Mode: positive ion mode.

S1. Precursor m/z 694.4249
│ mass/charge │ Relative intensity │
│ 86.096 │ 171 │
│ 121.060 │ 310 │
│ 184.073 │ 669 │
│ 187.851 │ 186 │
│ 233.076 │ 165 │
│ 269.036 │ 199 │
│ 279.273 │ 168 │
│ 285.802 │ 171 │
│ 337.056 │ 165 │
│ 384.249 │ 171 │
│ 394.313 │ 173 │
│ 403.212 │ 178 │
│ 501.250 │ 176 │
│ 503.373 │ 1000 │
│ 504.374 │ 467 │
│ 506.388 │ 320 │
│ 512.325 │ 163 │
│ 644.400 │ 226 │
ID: Small ions: 86.096 C5H12N+. No formula scored well. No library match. Eluted at 7.9 min.

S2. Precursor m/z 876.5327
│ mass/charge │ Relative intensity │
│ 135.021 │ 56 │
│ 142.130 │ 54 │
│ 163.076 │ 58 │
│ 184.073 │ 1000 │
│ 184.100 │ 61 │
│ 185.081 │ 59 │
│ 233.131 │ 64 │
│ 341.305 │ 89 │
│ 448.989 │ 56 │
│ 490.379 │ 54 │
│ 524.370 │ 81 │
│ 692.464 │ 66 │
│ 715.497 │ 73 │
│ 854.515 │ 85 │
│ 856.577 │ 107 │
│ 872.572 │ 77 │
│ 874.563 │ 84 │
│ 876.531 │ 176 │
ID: A weak lead: PC 40:9;O3, C48H78NO11P, [M+H]+. A better scan would help confirm this. Eluted at 8.4 min.
Peak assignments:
- 135.021 C4H8O3P+
- 163.076 C10H11O2+
- 185.081 C9H13O4+
- 233.131 C11H22O3P+
- 341.305 C21H41O3+
- 524.370 C26H55NO7P+
- 876.531 precursor

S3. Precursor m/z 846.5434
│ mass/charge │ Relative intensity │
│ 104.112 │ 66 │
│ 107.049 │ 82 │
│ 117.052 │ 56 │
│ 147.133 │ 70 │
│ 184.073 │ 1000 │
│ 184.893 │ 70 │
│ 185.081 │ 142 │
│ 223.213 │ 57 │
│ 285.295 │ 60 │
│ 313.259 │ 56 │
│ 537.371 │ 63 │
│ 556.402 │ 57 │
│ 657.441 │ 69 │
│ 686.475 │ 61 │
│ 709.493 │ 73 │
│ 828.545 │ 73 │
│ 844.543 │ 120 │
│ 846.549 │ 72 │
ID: Ion formula probably C44H81NO12P+. A better scan would help confirm this. Eluted at 7.8 min.
Peak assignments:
- 107.049 C7H7O+
- 185.081 C9H13O4+
- 537.371 C31H54O5P+
- 686.475 C37H69NO8P+

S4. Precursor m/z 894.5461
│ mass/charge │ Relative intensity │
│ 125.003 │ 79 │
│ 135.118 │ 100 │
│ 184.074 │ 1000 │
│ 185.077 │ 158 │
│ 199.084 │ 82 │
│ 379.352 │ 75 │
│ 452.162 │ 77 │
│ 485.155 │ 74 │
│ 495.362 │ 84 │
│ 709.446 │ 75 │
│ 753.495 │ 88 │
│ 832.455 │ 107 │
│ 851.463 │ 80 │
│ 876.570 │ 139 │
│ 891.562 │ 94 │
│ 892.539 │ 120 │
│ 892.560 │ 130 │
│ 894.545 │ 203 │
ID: Ion formula probably C48H81NO12P+. Eluted at 8.4 min.
Structure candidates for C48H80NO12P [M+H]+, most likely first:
- CCC=CCC=CCC=CCC=CCC=CCCCC(=O)OCC(COP(=O)([O-])OCC[N+](C)(C)C)OC(=O)CCCC=CCC1C(O)CC(O)OC1C=CC(O)CCCCC, p=9%
- CCC=CCC(O)C=CC=CC=CC=CC(O)C(O)CCCC(=O)OC(COC(=O)CCCCCCCCc1oc(CCCCC)c(C)c1C)COP(=O)([O-])OCC[N+](C)(C)C, p=7%
- CCC=CCC=CCC=CCC=CCC=CCCCC(=O)OC(COC(=O)CCCC=CCC1C(O)CC(O)OC1C=CC(O)CCCCC)COP(=O)([O-])OCC[N+](C)(C)C, p=7%
- CCC=CCC=CCC=CCC=CCC=CCCCC(=O)OCC(COP(=O)([O-])OCC[N+](C)(C)C)OC(=O)CCCCC(=O)CC1C(O)CC(O)C1C=CC(O)CCCCC, p=6%
- CCC=CCC=CCC=CCC=CCC=CCCCC(=O)OC(COC(=O)CCCCC(=O)CC1C(O)CC(O)C1C=CC(O)CCCCC)COP(=O)([O-])OCC[N+](C)(C)C, p=5%
- none of these, p=66%
Peak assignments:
- 709.446 C39H66O9P+
- 894.545 precursor

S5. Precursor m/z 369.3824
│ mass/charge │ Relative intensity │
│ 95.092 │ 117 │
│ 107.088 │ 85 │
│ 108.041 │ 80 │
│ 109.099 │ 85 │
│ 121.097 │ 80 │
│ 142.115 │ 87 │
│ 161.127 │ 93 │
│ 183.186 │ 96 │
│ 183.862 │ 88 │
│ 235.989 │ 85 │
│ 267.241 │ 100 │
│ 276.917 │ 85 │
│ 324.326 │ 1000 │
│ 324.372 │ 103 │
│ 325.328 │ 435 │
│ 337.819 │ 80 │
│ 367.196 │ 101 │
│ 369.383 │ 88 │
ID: Ion formula probably C23H49N2O+. Eluted at 8.5 min.
Structure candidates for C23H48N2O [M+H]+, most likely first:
- Stearamidopropyl dimethylamine, CCCCCCCCCCCCCCCCCC(=O)NCCCN(C)C, p=46%
- N-[3-(dimethylamino)propyl]-16-methylheptadecanamide, CC(C)CCCCCCCCCCCCCCC(=O)NCCCN(C)C, p=4%
- none of these, p=50%
Peak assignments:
- 183.186 C11H23N2+
- 324.326 C21H42NO+
- 369.383 precursor

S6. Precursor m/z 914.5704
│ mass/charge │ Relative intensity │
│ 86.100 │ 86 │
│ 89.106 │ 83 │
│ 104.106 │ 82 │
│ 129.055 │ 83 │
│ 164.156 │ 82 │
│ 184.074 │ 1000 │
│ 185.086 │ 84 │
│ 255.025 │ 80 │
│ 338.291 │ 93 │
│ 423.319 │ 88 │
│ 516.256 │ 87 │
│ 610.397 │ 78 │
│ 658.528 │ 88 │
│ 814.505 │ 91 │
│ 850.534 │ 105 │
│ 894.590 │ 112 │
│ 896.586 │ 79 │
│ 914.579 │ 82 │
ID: Ion formula probably C48H85NO13P+. A better scan would help confirm this. Eluted at 8.8 min.
Structure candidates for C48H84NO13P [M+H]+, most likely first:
- CCCCCc1oc(CCCCCCCCC(=O)OC(COC(=O)CCCC=CCC2C(O)CC(O)OC2C=CC(O)CCCCC)COP(=O)([O-])OCC[N+](C)(C)C)c(C)c1C, p=5%
- CCCCCc1oc(CCCCCCCCC(=O)OCC(COP(=O)([O-])OCC[N+](C)(C)C)OC(=O)CCCC=CCC2C(O)CC(O)OC2C=CC(O)CCCCC)c(C)c1C, p=4%
- CCCCCC(O)C=CC1OC(O)CC(O)C1CC=CCCCC(=O)OC(COC(=O)CCCCCCCCCCc1oc(CCC)c(C)c1C)COP(=O)([O-])OCC[N+](C)(C)C, p=3%
- CCCCCC(O)C=CC1OC(O)CC(O)C1CC=CCCCC(=O)OCC(COP(=O)([O-])OCC[N+](C)(C)C)OC(=O)CCCCCCCCCCc1oc(CCC)c(C)c1C, p=3%
- none of these, p=85%
Peak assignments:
- 129.055 C6H9O3+
- 255.025 C7H12O8P+
- 516.256 C21H43NO11P+
- 610.397 C33H56NO9+
- 914.579 precursor

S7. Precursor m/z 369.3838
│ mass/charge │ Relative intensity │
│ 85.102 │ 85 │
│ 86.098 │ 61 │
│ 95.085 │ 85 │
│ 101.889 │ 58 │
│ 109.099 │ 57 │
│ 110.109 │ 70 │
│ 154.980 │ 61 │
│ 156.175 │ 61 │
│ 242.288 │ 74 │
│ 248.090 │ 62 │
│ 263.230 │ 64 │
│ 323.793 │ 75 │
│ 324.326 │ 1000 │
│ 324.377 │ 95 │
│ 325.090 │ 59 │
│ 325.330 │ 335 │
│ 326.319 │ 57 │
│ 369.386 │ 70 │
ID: Ion C23H49N2O+, likely [M+H]+ of C23H48N2O; structure open. Eluted at 8.0 min.
Structure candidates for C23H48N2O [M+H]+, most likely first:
- Stearamidopropyl dimethylamine, CCCCCCCCCCCCCCCCCC(=O)NCCCN(C)C, p=46%
- N-[3-(dimethylamino)propyl]-16-methylheptadecanamide, CC(C)CCCCCCCCCCCCCCC(=O)NCCCN(C)C, p=15%
- N-[1-(dimethylamino)propan-2-yl]octadecanamide, CCCCCCCCCCCCCCCCCC(=O)NC(C)CN(C)C, p=6%
- none of these, p=33%
Peak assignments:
- 85.102 C6H13+
- 95.085 C7H11+
- 156.175 C10H22N+
- 324.326 C21H42NO+
- 369.386 precursor

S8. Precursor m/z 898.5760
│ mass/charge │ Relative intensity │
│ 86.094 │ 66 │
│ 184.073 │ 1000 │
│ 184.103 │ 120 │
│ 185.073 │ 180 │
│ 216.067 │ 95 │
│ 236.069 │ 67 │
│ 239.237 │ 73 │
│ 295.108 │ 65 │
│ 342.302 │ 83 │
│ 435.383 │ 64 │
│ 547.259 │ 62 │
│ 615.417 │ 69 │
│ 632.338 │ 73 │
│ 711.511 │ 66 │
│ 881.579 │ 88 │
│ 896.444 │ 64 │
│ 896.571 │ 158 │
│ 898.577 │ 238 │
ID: Ion formula probably C48H85NO12P+. Eluted at 8.8 min.
Peak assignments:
- 216.067 C12H10NO3+
- 236.069 C8H15NO5P+
- 239.237 C16H31O+
- 295.108 C15H20O4P+
- 435.383 C28H51O3+
- 615.417 C37H60O5P+

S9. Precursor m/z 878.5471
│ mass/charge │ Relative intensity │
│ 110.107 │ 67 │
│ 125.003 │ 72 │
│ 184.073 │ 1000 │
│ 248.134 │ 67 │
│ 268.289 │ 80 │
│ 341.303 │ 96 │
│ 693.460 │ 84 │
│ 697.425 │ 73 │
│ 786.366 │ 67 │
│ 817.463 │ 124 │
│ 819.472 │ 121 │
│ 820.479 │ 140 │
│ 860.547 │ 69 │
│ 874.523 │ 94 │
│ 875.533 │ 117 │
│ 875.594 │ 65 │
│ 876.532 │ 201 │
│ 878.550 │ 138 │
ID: Ion formula probably C46H82NNaO11P+. This ion alone may not settle the call. Eluted at 8.3 min.
Peak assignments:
- 341.303 C21H41O3+
- 820.479 C42H72NNaO11P+
- 878.550 precursor

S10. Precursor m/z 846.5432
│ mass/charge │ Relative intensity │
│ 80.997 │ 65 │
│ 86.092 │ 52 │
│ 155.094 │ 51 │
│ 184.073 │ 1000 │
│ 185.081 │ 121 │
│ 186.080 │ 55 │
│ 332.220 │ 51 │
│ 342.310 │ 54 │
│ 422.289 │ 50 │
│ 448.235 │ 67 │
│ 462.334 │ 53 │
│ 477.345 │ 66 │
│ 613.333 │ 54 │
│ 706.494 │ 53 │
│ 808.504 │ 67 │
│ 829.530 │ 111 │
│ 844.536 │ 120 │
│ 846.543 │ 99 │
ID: Ion formula probably C44H81NO12P+. A better scan would help confirm this. Eluted at 8.4 min.
Structure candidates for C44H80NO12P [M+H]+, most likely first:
- CCCCCCCCCCCCCCCC(=O)OCC(COP(=O)([O-])OCC[N+](C)(C)C)OC(=O)CCCC=CCC1C2CC(OO2)C1C=CC(CCCCC)OO, p=3%
- CCCCCCC=CCCCCCCCC(=O)OC(COC(=O)CCCC=CCC1C(O)CC(O)OC1C=CC(O)CCCCC)COP(=O)([O-])OCC[N+](C)(C)C, p=3%
- CCCCCCC=CCCCCCCCC(=O)OCC(COP(=O)([O-])OCC[N+](C)(C)C)OC(=O)CCCC=CCC1C(O)CC(O)OC1C=CC(O)CCCCC, p=3%
- CCC=CCC(O)C=CC1OC(O)CC(O)C1CC=CCCCC(=O)OC(COC(=O)CCCCCCCCCCCCCCC)COP(=O)([O-])OCC[N+](C)(C)C, p=3%
- none of these, p=88%
Peak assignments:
- 80.997 C4HO2+
- 185.081 C9H13O4+
- 422.289 C24H40NO5+
- 448.235 C24H34NO7+
- 613.333 C28H54O12P+

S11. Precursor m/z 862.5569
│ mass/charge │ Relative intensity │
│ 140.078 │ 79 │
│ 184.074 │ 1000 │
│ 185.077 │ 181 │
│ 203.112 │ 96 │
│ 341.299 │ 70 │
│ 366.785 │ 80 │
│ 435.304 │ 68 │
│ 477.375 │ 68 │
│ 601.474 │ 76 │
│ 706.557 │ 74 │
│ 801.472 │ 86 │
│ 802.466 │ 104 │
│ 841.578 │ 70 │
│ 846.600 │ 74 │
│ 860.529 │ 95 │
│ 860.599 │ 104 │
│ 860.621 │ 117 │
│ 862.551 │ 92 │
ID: Probably PC 40:8;O2, C48H80NO10P, as [M+H]+. Eluted at 8.9 min.
Peak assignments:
- 477.375 C33H49O2+
- 706.557 C42H77NO5P+
- 862.551 precursor

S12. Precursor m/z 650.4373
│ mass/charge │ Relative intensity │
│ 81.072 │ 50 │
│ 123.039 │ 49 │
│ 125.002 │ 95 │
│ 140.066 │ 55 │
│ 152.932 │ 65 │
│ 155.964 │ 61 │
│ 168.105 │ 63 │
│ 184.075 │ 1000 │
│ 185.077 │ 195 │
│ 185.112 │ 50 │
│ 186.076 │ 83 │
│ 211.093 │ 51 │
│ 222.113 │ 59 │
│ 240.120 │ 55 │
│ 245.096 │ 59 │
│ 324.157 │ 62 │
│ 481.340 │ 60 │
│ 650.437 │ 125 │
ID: Ion formula probably C33H65NO9P+. Eluted at 7.9 min.
Peak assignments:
- 222.113 C12H16NO3+
- 245.096 C18H13O+
- 324.157 C13H27NO6P+
- 650.437 precursor

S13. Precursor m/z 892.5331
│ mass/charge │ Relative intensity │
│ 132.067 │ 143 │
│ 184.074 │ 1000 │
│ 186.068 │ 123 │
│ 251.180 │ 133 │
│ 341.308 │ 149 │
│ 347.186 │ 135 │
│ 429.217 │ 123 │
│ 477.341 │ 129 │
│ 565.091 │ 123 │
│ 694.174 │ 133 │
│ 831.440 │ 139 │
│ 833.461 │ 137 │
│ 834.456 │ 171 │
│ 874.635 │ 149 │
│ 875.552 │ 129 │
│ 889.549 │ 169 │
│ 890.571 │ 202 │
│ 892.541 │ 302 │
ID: Ion formula probably C46H80NNaO12P+. This ion alone may not settle the call. Eluted at 8.4 min.
Peak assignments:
- 251.180 C19H23+
- 341.308 C24H39N+•
- 347.186 C20H27O5+
- 477.341 C25H49O8+
- 833.461 C43H71NaO12P+
- 834.456 C42H70NNaO12P+
- 892.541 precursor

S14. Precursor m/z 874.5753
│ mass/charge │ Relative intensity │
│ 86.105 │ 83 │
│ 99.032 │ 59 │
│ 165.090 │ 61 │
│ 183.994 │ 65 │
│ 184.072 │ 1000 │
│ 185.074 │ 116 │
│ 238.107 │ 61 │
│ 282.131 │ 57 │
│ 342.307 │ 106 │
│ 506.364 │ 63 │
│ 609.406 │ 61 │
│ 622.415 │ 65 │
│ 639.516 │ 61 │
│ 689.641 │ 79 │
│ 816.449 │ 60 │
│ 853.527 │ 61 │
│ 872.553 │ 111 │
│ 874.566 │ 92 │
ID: Ion formula probably C46H85NO12P+. A better scan would help confirm this. Eluted at 8.9 min.
Peak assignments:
- 165.090 C10H13O2+
- 238.107 C12H16NO4+
- 506.364 C26H53NO6P+
- 639.516 C38H71O7+
- 689.641 C45H85O4+

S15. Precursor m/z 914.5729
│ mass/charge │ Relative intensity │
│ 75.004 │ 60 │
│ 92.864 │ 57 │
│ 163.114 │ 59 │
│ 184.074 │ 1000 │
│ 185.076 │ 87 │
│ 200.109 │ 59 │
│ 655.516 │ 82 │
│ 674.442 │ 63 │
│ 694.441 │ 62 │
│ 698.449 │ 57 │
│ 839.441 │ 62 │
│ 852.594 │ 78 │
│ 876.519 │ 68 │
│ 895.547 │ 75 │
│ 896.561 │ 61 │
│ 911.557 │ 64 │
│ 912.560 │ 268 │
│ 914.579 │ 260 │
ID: Ion C48H85NO13P+, likely [M+H]+ of C48H84NO13P; structure open. Class: Glycerophospholipids. Eluted at 8.3 min.
Structure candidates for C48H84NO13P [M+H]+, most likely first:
- CCCCCC(O)C=CC1C(O)CC(O)C1CC(=O)CCCCC(=O)OC(COC(=O)CCCCCCCCCCc1oc(CCC)c(C)c1C)COP(=O)([O-])OCC[N+](C)(C)C, p=13%
- CCCCCC(O)C=CC1OC(O)CC(O)C1CC=CCCCC(=O)OC(COC(=O)CCCCCCCCCCc1oc(CCC)c(C)c1C)COP(=O)([O-])OCC[N+](C)(C)C, p=12%
- CCCCCC(O)C=CC1C(O)CC(O)C1CC(=O)CCCCC(=O)OCC(COP(=O)([O-])OCC[N+](C)(C)C)OC(=O)CCCCCCCCCCc1oc(CCC)c(C)c1C, p=11%
- CCCCCc1oc(CCCCCCCCC(=O)OCC(COP(=O)([O-])OCC[N+](C)(C)C)OC(=O)CCCCC(=O)CC2C(O)CC(O)C2C=CC(O)CCCCC)c(C)c1C, p=6%
- CCCCCc1oc(CCCCCCCCC(=O)OC(COC(=O)CCCCC(=O)CC2C(O)CC(O)C2C=CC(O)CCCCC)COP(=O)([O-])OCC[N+](C)(C)C)c(C)c1C, p=5%
- none of these, p=53%
Peak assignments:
- 655.516 C38H71O8+
- 674.442 C35H65NO9P+
- 896.561 C48H83NO12P+
- 914.579 precursor

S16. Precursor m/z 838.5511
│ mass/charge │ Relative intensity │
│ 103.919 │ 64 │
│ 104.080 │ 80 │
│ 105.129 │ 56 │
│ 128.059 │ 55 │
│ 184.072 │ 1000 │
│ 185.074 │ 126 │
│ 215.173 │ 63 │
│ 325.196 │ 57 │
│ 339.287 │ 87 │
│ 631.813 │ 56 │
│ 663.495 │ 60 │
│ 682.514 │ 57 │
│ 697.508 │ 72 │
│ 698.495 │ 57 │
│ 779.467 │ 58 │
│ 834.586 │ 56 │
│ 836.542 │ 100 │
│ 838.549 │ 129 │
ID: Ion formula probably C44H82NNaO10P+. This ion alone may not settle the call. Eluted at 8.9 min.
Peak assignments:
- 325.196 C25H25+
- 697.508 C43H69O7+

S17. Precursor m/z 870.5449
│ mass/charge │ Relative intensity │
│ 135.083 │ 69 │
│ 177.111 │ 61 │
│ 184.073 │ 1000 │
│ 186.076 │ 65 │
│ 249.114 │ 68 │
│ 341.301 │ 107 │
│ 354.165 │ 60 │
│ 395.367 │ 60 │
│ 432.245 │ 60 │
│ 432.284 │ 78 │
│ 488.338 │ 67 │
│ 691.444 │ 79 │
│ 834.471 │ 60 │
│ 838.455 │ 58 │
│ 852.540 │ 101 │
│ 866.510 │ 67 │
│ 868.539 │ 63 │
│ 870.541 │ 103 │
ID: Ion C46H81NO12P+, likely [M+H]+ of C46H80NO12P; structure open. A better scan would help confirm this. Eluted at 8.8 min.
Peak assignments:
- 395.367 C29H47+
- 488.338 C29H46NO5+
- 852.540 C46H79NO11P+
- 870.541 precursor

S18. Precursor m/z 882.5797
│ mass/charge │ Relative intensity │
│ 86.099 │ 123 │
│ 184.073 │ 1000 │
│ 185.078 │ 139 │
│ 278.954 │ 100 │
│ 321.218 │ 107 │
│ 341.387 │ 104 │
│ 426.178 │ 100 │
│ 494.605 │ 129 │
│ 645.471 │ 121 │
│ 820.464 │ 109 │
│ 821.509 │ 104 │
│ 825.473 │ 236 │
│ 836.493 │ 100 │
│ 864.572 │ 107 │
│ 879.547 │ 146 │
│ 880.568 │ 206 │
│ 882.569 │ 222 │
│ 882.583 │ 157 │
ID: Ion formula probably C48H85NO11P+. A better scan would help confirm this. Eluted at 8.8 min.

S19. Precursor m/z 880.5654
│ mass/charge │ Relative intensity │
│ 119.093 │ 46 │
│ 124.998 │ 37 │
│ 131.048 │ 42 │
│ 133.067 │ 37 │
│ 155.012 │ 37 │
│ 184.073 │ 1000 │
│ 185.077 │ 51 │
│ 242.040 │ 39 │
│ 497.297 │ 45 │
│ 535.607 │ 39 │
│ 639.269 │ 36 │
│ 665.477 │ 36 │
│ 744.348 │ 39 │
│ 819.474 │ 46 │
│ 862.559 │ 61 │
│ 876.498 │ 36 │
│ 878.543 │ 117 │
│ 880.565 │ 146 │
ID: Probably PC 40:7;O3, C48H82NO11P, as [M+H]+. Eluted at 8.9 min.
Peak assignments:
- 862.559 C48H81NO10P+
- 880.565 precursor

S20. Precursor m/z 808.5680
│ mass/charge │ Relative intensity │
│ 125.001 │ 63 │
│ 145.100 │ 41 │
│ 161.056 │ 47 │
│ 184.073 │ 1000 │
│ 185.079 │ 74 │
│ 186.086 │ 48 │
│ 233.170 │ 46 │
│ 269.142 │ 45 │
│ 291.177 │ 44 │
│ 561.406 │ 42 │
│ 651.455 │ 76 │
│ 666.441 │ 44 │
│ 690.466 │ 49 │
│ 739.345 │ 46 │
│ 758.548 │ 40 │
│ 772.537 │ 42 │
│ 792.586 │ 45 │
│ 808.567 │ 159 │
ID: Ion C42H83NO11P+, likely [M+H]+ of C42H82NO11P; structure open. Class: Glycerophospholipids. Eluted at 7.9 min.
Structure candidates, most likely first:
- CCCCCCCCCCCCCCCC(=O)OCC(COP(=O)([O-])OCC[N+](C)(C)C)OC(=O)CCCCCCCC1OOC(CCCCCCCC)O1 as [M+H]+, p=45%
- CCCCCCCCCCCCCCCC(=O)OCC(COP(=O)(O)OCC[N+](C)(C)C)OC(=O)CCCCCCCC1OOOC1CCCCCCCC as [M]+, p=6%
- none of these, p=49%
Peak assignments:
- 125.001 C2H6O4P+
- 808.567 precursor

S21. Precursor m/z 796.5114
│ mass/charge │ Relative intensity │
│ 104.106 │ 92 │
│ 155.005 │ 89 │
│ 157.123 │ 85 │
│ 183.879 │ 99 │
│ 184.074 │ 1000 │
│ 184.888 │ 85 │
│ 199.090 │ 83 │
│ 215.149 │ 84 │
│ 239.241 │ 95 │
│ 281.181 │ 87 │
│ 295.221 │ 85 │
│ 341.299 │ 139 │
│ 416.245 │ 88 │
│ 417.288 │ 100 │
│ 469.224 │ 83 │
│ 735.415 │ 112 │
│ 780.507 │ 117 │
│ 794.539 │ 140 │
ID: Ion formula probably C43H75NO10P+. Class: Glycerophospholipids. Eluted at 8.5 min.
Peak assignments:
- 104.106 C5H14NO+
- 157.123 C9H17O2+
- 416.245 C24H34NO5+
- 417.288 C25H39NO4+•

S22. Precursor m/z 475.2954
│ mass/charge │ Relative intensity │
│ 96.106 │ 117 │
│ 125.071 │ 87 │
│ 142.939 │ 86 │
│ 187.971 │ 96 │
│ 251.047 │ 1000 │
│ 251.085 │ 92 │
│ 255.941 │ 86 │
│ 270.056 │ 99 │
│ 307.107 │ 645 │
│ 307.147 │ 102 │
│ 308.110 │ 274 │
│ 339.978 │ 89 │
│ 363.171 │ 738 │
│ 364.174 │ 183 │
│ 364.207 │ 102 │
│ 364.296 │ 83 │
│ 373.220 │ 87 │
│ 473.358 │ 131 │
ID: Ion formula probably C28H44O4P+. Eluted at 8.7 min.
Structure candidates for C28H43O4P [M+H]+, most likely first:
- CC(C)(C)CC(C)(C)c1ccc(OP(=O)(O)Oc2ccc(C(C)(C)CC(C)(C)C)cc2)cc1, p=20%
- bis(4-tert-butylphenyl) 2-ethylhexyl phosphate, CCCCC(CC)COP(=O)(Oc1ccc(C(C)(C)C)cc1)Oc1ccc(C(C)(C)C)cc1, p=17%
- bis(4-octylphenyl) hydrogen phosphate, CCCCCCCCc1ccc(OP(=O)(O)Oc2ccc(CCCCCCCC)cc2)cc1, p=5%
- bis(2,4-ditert-butylphenyl) hydrogen phosphate, CC(C)(C)c1ccc(OP(=O)(O)Oc2ccc(C(C)(C)C)cc2C(C)(C)C)c(C(C)(C)C)c1, p=4%
- 2-hexyldecyl diphenyl phosphate, CCCCCCCCC(CCCCCC)COP(=O)(Oc1ccccc1)Oc1ccccc1, p=4%
- none of these, p=50%
Peak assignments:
- 251.047 C12H12O4P+
- 307.147 C17H24O3P+
- 363.171 C20H28O4P+

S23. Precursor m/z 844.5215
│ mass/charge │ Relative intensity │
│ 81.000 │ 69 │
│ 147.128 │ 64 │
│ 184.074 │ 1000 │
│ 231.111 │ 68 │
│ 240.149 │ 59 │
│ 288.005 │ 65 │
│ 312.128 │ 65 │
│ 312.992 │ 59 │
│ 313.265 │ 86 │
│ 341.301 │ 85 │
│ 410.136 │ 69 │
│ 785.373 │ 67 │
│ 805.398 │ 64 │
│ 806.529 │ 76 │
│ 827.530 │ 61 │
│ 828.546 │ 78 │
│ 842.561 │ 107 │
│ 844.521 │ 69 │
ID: No formula scored well. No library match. Eluted at 8.3 min.

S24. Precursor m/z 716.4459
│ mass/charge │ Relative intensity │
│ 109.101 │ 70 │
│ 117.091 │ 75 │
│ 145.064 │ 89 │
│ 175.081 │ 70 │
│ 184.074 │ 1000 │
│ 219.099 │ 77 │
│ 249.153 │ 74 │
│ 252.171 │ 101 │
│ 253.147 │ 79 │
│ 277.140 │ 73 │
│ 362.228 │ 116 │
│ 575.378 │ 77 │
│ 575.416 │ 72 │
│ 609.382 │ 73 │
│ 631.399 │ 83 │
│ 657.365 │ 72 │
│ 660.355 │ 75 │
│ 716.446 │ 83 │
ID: Small ions: 109.101 C8H13+. No formula scored well. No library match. Eluted at 8.0 min.

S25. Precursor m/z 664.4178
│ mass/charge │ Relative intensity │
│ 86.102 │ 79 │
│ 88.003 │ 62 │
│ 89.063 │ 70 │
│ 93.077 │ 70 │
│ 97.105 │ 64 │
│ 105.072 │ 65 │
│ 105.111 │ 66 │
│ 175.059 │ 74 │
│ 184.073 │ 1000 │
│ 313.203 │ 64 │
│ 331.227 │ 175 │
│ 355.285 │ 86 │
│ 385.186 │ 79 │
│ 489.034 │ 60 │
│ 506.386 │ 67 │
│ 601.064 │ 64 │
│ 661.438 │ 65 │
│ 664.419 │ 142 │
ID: Ion formula probably C33H63NO10P+. Eluted at 8.3 min.
Peak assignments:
- 88.003 C2H2NO3+
- 175.059 C7H11O5+
- 331.227 C21H31O3+
- 355.285 C21H39O4+
- 506.386 C30H52NO5+
- 664.419 precursor

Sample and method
Species: Mus musculus
Mass spectrometer: maXis
Study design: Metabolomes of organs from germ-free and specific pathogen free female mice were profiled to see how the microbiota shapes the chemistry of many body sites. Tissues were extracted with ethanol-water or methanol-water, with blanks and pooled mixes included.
This injection: sex: female; genotype: specific pathogen free; extract: ethanol-water (9:1); method: extraction ethanol-water (9:1); C18 positive ESI; health: healthy
Study: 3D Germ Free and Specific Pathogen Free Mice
